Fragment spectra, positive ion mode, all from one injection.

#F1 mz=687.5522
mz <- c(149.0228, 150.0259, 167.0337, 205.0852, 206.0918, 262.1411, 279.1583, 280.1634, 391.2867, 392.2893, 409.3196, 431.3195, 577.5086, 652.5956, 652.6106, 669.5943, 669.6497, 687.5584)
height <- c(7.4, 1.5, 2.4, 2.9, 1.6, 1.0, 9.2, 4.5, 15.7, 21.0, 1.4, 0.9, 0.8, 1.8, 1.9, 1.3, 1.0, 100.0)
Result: Ion formula probably C41H76NaO6+. It comes off at 532 s.
Peak formulas, by exact mass: 149.0228 = C8H5O3+; 167.0337 = C8H7O4+; 205.0852 = C12H13O3+; 687.5584 = C41H76NaO6+ precursor

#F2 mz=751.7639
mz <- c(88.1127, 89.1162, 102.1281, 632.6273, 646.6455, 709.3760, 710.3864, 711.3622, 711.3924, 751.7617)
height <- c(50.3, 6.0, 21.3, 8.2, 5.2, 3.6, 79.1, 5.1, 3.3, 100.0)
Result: Small ions: 102.1281 C6H16N+, 88.1127 C5H14N+. No confident formula. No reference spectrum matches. It comes off at 537 s.

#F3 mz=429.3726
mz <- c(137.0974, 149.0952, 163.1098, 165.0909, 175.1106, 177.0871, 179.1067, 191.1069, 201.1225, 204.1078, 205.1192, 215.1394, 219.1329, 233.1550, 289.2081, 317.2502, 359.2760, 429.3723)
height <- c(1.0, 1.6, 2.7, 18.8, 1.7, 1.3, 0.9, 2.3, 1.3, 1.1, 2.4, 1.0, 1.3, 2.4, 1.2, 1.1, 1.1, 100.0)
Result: Ion formula probably C29H49O2+. This spectrum alone may not be enough to confirm it. It comes off at 543 s.
Chance of each structure for C29H48O2 [M+H]+: CCC(CCC(C)C1CCC2C3C(=O)C=C4CC(O)CCC4(C)C3CCC12C)C(C)C: 0.19; Stigmastane-3,6-dione, CCC(CCC(C)C1CCC2C3CC(=O)C4CC(=O)CCC4(C)C3CCC12C)C(C)C: 0.03; CCC(CCC(C)C1CCC2C3C(C=O)=C4CC(O)CCC4(C)C3CCC12C)C(C)C: 0.03; other: 0.75
Peak formulas, by exact mass: 149.0952 = C10H13O+; 165.0909 = C10H13O2+; 179.1067 = C11H15O2+; 191.1069 = C12H15O2+; 233.1550 = C15H21O2+; 429.3723 = C29H49O2+ precursor

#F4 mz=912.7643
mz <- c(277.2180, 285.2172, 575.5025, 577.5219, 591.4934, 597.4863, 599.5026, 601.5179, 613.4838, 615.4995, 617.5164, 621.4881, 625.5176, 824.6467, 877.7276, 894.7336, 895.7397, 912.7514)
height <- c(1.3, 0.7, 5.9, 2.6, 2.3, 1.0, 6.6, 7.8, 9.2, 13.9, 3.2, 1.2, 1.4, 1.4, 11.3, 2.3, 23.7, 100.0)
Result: Ion formula probably C57H102NO7+. It comes off at 550 s.
Peak formulas, by exact mass: 575.5025 = C37H67O4+; 597.4863 = C39H65O4+; 599.5026 = C39H67O4+; 601.5179 = C39H69O4+; 613.4838 = C39H65O5+; 615.4995 = C39H67O5+; 617.5164 = C39H69O5+; 625.5176 = C41H69O4+; 877.7276 = C57H97O6+ (H2O + NH3 lost); 895.7397 = C57H99O7+ (NH3 lost)

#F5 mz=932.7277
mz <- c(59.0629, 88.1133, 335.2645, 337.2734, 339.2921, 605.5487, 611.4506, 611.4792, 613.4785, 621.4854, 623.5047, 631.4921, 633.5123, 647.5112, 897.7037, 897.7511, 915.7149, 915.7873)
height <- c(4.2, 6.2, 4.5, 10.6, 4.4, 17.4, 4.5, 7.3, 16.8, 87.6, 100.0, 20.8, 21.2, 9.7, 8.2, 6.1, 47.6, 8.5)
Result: Ion formula probably C59H98NO7+. It comes off at 558 s.
Peak formulas, by exact mass: 337.2734 = C21H37O3+; 605.5487 = C39H73O4+; 611.4792 = C43H63O2+; 621.4854 = C41H65O4+; 623.5047 = C41H67O4+; 631.4921 = C39H67O6+

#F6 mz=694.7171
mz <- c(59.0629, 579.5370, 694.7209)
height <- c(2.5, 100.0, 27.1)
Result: Reads as inorganic or metal-containing ion. It comes off at 559 s.

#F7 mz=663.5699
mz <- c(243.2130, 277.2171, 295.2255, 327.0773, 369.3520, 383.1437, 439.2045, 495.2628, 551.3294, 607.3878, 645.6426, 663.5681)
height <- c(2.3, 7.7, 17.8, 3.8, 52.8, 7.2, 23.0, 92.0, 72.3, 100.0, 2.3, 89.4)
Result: Likely formula C45H74O3 ([M+H]+, ion C45H75O3+). It comes off at 566 s.

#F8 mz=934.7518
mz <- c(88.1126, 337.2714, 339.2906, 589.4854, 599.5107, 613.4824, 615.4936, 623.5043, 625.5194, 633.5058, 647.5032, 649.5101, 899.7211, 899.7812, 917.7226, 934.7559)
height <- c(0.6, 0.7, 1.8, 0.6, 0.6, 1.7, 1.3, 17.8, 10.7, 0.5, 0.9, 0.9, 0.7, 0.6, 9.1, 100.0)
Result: Likely formula C59H96O7 ([M+NH4]+, ion C59H100NO7+). Likely class: Glycerolipids. It comes off at 573 s.
Peak formulas, by exact mass: 339.2906 = C21H39O3+; 613.4824 = C39H65O5+; 623.5043 = C41H67O4+; 625.5194 = C41H69O4+; 647.5032 = C43H67O4+; 917.7226 = C59H97O7+ (NH3 lost); 934.7559 = C59H100NO7+ precursor

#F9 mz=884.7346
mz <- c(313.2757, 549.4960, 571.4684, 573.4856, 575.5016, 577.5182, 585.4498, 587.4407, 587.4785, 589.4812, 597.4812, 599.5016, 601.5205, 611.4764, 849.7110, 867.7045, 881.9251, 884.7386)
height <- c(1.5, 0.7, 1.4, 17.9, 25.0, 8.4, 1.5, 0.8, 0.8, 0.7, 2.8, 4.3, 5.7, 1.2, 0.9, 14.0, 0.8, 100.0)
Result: Ion formula probably C55H98NO7+. It comes off at 575 s.
Peak formulas, by exact mass: 573.4856 = C37H65O4+; 575.5016 = C37H67O4+; 577.5182 = C37H69O4+; 585.4498 = C37H61O5+; 599.5016 = C39H67O4+; 601.5205 = C39H69O4+; 867.7045 = C55H95O7+ (NH3 lost); 884.7386 = C55H98NO7+ precursor

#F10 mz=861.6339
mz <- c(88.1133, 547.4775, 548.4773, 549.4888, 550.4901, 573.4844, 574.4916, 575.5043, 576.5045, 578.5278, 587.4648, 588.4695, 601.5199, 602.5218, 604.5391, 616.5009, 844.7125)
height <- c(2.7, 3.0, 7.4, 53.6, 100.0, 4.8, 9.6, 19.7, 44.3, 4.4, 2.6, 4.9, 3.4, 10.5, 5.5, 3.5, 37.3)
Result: Ion formula probably C53H90KO6+. It comes off at 577 s.
Peak formulas, by exact mass: 549.4888 = C35H65O4+; 550.4901 = C37H67K+•; 573.4844 = C37H65O4+; 575.5043 = C37H67O4+; 576.5045 = C39H69K+•; 602.5218 = C41H71K+•

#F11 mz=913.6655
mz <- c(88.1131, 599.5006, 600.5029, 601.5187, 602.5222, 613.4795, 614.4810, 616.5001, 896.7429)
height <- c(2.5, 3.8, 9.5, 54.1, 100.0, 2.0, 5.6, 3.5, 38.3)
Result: Ion formula probably C57H94KO6+. It comes off at 583 s.
Peak formulas, by exact mass: 601.5187 = C39H69O4+; 602.5222 = C41H71K+•

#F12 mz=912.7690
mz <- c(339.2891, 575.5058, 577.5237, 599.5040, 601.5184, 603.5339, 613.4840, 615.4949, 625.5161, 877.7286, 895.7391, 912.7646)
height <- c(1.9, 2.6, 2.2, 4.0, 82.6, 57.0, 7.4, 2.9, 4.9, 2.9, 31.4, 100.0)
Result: Ion formula probably C57H102NO7+. It comes off at 588 s.
Peak formulas, by exact mass: 599.5040 = C39H67O4+; 601.5184 = C39H69O4+; 603.5339 = C39H71O4+; 613.4840 = C39H65O5+; 625.5161 = C41H69O4+; 895.7391 = C57H99O7+ (NH3 lost); 912.7646 = C57H102NO7+ precursor

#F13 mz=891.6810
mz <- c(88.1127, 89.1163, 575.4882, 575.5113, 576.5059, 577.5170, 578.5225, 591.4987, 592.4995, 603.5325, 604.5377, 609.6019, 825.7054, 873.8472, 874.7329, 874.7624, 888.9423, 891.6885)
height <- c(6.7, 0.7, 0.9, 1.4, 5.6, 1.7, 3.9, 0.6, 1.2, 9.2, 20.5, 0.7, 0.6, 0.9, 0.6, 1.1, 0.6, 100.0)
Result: Ion formula probably C55H96KO6+. It comes off at 603 s.
Peak formulas, by exact mass: 576.5059 = C39H69K+•; 577.5170 = C37H69O4+; 603.5325 = C39H71O4+; 604.5377 = C41H73K+•; 891.6885 = C55H96KO6+ precursor

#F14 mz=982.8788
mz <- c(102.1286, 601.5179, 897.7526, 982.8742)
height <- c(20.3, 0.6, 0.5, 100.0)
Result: Ion formula probably C63H116NO6+. Likely class: Glycerolipids. It comes off at 616 s.

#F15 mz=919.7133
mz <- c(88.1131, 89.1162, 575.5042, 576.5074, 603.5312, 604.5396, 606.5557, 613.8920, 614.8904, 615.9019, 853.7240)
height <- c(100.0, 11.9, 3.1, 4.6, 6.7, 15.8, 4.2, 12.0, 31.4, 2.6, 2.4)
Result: Ion formula probably C57H100KO6+. Another ion of the same compound would help confirm this. It comes off at 619 s.

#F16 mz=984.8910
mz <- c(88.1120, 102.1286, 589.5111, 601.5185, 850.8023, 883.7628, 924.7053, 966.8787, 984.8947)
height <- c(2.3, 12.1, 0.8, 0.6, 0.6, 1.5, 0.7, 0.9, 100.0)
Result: Ion formula probably C63H118NO6+. This scan alone may not settle the call. It comes off at 629 s.
Peak formulas, by exact mass: 601.5185 = C39H69O4+; 850.8023 = C57H104NO3+; 984.8947 = C63H118NO6+ precursor

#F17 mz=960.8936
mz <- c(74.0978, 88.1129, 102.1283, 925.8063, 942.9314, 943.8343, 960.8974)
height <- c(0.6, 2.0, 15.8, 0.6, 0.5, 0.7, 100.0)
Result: Ion formula probably C61H118NO6+. It comes off at 637 s.

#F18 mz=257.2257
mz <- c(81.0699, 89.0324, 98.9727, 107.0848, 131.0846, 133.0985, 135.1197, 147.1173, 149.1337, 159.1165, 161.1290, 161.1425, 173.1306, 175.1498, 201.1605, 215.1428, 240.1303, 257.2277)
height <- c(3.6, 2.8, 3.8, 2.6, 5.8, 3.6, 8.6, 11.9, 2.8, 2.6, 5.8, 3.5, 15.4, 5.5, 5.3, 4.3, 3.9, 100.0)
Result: Ion formula probably C19H29+. This spectrum alone may not be enough to confirm it. It comes off at 640 s.

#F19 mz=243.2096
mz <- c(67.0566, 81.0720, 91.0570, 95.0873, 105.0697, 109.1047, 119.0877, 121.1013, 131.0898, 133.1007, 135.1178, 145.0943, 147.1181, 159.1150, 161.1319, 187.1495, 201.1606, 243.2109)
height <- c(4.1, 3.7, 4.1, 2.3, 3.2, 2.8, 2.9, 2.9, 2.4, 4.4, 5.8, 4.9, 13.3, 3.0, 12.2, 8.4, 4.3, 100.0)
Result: Ion formula probably C18H27+. This spectrum alone may not be enough to confirm it. It comes off at 655 s.

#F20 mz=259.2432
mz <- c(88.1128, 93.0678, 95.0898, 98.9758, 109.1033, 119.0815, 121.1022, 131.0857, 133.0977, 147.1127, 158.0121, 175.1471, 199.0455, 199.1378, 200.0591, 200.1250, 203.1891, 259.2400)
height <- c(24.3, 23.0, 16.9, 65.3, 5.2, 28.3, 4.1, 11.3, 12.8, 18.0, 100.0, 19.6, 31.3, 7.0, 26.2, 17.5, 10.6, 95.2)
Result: Small ions: 131.0857 C10H11+. No confident formula. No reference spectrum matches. It comes off at 656 s.

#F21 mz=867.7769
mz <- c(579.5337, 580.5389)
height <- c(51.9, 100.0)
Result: The ion is C55H104NaO5+. Another ion of the same compound would help confirm this. It comes off at 659 s.

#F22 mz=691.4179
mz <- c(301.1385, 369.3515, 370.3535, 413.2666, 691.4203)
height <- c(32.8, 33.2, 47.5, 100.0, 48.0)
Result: Ion formula probably C40H60NaO8+. It comes off at 664 s.
Peak formulas, by exact mass: 369.3515 = C27H45+; 691.4203 = C40H60NaO8+ precursor

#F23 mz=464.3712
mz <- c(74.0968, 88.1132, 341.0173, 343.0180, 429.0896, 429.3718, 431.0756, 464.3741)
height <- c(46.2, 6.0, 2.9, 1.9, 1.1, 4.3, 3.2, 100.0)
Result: Ion formula probably C28H50NO4+. Likely class: Steroids and steroid derivatives. It comes off at 668 s.
Peak formulas, by exact mass: 74.0968 = C4H12N+; 464.3741 = C28H50NO4+ precursor

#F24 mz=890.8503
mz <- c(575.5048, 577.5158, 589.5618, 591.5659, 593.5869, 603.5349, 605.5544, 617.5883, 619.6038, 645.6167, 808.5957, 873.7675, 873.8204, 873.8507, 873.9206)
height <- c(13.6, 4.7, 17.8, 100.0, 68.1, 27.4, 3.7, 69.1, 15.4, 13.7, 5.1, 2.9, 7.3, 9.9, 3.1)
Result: The ion is C57H112NO5+. This scan alone may not settle the call. It comes off at 672 s.
Peak formulas, by exact mass: 577.5158 = C37H69O4+; 593.5869 = C39H77O3+; 617.5883 = C41H77O3+; 619.6038 = C41H79O3+; 645.6167 = C43H81O3+

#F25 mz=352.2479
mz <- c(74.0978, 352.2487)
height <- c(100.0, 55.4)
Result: The ion is C20H34NO4+. This scan alone may not settle the call. It comes off at 678 s.

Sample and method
Organism: Homo sapiens
Neuropathy: present
Material: plasma
Method: reversed-phase LC-MS positive mode QTOF
Clinical group: pre-diabetic
Study: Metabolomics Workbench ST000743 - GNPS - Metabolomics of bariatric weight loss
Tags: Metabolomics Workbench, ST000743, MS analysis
